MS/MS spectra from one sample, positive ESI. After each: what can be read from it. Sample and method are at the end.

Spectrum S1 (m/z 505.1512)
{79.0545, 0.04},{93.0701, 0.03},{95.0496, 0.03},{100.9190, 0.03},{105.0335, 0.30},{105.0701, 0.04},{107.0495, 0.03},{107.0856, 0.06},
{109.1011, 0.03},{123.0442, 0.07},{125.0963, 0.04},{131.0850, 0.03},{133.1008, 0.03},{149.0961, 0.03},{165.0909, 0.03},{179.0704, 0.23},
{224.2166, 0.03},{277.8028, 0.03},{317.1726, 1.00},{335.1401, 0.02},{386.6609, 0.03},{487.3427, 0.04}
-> Small ions: 123.0442 C7H7O2+, 107.0856 C8H11+. Ranked ion formulas (unconfirmed): C23H30NaO9S+ (83% of fragment height). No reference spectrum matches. RT 5.1 min.

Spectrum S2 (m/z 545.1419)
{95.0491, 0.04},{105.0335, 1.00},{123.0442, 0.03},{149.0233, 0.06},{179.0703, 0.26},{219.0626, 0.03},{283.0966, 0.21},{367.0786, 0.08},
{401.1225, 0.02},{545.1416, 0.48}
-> Ranked ion formulas (unconfirmed): C28H26NaO10+ (100% of fragment height). Top candidate: [M+Na]+ of C28H26O10. Under C28H26NaO10+: main product ions: 367.0786 C18H16NaO7+, 283.0966 C17H15O4+, 179.0703 C10H11O3+, 149.0233 C8H5O3+, 105.0335 C7H5O+, 95.0491 C6H7O+. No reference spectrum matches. RT 5.2 min.

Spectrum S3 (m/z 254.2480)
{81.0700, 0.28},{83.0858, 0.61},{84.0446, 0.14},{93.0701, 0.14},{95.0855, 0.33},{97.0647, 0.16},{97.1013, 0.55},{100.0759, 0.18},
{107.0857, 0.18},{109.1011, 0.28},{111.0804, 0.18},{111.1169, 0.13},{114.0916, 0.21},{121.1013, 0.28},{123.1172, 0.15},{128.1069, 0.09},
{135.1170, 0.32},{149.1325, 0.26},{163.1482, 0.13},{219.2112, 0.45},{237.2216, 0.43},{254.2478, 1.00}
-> C16H32NO+; most likely C16H31NO as [M+H]+. No structure assigned. Likely class: Fatty Acyls. RT 5.4 min.
Fragment ions: m/z 81.0700 C6H9+ loss of C10H23NO | m/z 83.0858 C6H11+ loss of C10H21NO | m/z 84.0446 C4H6NO+ loss of C12H26 | m/z 93.0701 C7H9+ loss of C9H23NO | m/z 95.0855 C7H11+ loss of C9H21NO | m/z 97.0647 C6H9O+ loss of C10H23N | m/z 97.1013 C7H13+ loss of C9H19NO | m/z 100.0759 C5H10NO+ loss of C11H22 | m/z 107.0857 C8H11+ loss of C8H21NO | m/z 109.1011 C8H13+ loss of C8H19NO | m/z 111.0804 C7H11O+ loss of C9H21N | m/z 111.1169 C8H15+ loss of C8H17NO | m/z 114.0916 C6H12NO+ loss of C10H20 | m/z 121.1013 C9H13+ loss of C7H19NO | m/z 123.1172 C9H15+ loss of C7H17NO | m/z 128.1069 C7H14NO+ loss of C9H18 | m/z 135.1170 C10H15+ loss of C6H17NO | m/z 219.2112 C16H27+ loss of H2O + NH3 | m/z 237.2216 C16H29O+ loss of NH3 | m/z 254.2478 C16H32NO+ (precursor)

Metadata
Organism listed for the study: Homo sapiens
MS platform: Q Exactive
Preparation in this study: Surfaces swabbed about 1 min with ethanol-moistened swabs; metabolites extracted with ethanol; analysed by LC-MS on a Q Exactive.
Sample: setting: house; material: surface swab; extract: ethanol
Data set: Homechem LCMS data
